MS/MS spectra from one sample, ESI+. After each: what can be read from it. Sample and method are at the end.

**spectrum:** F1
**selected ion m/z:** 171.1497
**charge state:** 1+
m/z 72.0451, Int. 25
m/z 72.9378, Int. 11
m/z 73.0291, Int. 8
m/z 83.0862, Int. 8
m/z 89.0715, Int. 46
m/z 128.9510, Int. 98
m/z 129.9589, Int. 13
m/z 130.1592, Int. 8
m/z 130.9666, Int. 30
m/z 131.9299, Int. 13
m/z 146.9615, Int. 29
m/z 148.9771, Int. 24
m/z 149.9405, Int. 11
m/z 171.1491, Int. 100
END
Ion formula probably C9H19N2O+. This spectrum alone may not be enough to confirm it. RT = 523 s

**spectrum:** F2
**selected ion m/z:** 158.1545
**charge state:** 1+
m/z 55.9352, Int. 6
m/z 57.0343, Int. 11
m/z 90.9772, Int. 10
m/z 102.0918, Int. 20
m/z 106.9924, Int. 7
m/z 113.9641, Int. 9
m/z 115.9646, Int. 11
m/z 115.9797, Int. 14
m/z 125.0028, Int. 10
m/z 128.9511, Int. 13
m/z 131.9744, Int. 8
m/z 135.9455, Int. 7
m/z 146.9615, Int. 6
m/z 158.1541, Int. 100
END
Main product ions: 102.0918 C5H12NO+, 57.0343 C3H5O+. Ion formula probably C9H20NO+. RT = 523 s

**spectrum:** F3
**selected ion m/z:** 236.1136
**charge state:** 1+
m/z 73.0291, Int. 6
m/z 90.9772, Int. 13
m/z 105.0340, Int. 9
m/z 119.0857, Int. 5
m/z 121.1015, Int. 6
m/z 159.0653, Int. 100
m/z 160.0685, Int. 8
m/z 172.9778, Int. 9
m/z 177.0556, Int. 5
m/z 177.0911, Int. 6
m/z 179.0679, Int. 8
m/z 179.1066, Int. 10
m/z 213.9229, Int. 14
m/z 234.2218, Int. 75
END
[M+NH4]+ of C9H14O6; best candidate, uncertain: triacetin, CC(=O)OCC(COC(C)=O)OC(C)=O. RT = 523 s

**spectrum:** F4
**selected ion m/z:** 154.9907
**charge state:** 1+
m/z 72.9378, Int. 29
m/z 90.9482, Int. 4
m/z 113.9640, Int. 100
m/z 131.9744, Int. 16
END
Likely inorganic or metal-containing ion. RT = 524 s

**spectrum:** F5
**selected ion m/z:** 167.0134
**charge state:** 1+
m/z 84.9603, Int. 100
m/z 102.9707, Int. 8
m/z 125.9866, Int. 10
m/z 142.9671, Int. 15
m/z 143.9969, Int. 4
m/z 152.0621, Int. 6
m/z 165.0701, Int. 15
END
Likely inorganic or metal-containing ion. RT = 524 s

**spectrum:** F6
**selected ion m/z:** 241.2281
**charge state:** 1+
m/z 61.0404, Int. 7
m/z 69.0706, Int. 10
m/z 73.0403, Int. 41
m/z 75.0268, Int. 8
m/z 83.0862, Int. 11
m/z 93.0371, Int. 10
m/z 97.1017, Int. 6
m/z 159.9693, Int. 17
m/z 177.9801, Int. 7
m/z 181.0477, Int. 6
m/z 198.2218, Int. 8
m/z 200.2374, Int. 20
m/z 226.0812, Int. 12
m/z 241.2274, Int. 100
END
Ion formula probably C14H29N2O+. This spectrum alone may not be enough to confirm it. RT = 525 s

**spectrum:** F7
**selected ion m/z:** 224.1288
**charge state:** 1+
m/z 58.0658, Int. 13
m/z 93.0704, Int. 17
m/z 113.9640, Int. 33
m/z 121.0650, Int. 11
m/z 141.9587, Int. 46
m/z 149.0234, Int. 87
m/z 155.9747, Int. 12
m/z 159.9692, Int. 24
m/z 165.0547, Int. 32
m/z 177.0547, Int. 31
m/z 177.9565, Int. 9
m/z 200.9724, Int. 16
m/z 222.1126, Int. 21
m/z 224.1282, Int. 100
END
Ion formula probably C12H18NO3+. Another ion of the same compound would help confirm this. Much of the strong signal is not assigned to this ion. RT = 525 s

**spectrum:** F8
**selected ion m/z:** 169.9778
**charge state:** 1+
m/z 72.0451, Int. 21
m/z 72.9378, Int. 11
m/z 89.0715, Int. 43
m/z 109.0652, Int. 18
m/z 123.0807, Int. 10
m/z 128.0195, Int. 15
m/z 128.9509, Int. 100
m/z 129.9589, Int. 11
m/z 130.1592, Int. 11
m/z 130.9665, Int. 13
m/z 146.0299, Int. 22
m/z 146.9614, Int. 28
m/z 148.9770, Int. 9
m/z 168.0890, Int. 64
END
Likely iron adduct ion: FeC4H6N2O2+. RT = 526 s

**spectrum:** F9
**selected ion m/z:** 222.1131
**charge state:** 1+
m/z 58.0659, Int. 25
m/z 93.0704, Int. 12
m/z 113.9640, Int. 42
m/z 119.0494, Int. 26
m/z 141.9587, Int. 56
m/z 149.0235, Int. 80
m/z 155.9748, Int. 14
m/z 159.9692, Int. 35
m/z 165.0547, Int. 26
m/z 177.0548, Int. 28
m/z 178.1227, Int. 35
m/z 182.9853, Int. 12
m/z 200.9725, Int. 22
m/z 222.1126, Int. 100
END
The ion is C12H16NO3+. This scan alone may not settle the call. RT = 526 s.
Chance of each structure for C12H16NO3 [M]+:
- C[N+](C)(C)CC(=O)c1ccc(C(=O)O)cc1 (in silico): 0.09
- [2-(1,3-benzodioxol-5-yl)-2-oxoethyl]-trimethylazanium, C[N+](C)(C)CC(=O)c1ccc2c(c1)OCO2: 0.03
- none of these: 0.88

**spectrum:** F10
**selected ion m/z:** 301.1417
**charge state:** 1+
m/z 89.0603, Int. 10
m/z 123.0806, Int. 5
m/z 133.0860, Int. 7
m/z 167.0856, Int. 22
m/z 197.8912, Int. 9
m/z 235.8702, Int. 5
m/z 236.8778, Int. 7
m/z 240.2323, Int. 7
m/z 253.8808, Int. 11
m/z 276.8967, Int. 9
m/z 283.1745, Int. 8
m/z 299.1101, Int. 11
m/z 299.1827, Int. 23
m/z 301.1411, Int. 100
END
The ion is C16H22NaO4+. Another ion of the same compound would help confirm this. RT = 527 s

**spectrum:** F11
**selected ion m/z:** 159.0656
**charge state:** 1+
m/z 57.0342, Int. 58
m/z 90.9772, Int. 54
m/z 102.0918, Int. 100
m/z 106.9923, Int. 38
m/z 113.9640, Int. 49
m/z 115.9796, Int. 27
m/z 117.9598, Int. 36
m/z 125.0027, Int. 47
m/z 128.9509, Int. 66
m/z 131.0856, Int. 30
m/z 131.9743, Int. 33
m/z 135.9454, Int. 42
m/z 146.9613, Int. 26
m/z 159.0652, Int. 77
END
Ion formula probably C7H11O4+. Possibly formed in the source. RT = 527 s

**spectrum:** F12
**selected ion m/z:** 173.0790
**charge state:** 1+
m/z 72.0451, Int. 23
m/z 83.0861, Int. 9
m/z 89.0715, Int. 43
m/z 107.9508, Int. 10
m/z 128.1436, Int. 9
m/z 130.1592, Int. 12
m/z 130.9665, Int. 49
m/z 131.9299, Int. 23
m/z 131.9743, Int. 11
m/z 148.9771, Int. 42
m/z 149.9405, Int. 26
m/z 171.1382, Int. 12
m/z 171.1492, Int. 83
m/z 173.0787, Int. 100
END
No confident match or formula. RT = 528 s

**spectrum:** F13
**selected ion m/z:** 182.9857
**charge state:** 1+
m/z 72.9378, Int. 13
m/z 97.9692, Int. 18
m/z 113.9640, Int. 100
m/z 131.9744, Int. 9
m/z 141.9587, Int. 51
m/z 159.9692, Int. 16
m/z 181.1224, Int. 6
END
Likely inorganic or metal-containing ion. RT = 529 s

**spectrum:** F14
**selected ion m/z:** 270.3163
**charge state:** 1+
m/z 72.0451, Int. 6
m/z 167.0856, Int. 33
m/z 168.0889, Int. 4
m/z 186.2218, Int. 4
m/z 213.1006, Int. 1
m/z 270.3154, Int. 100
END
Ion formula probably C18H40N+. RT = 532 s

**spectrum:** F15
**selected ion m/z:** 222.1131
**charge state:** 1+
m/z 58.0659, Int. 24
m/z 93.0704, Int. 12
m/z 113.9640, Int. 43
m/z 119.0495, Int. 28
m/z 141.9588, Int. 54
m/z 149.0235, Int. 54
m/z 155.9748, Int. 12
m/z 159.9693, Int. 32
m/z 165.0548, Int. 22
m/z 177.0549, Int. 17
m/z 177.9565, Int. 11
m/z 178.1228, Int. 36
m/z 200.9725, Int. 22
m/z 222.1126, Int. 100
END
The ion is C12H16NO3+. RT = 534 s.
Chance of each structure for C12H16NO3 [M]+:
- C[N+](C)(C)CC(=O)c1ccc(C(=O)O)cc1 (in silico): 0.10
- [2-(1,3-benzodioxol-5-yl)-2-oxoethyl]-trimethylazanium, C[N+](C)(C)CC(=O)c1ccc2c(c1)OCO2: 0.03
- none of these: 0.87

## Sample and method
Mass spectrometer: Q Exactive HF-X
This injection: run type: blank; method: positive mode, MS2, Q Exactive HF-X
Dataset: DOM Interlab-LCMS 2021 - lab 18
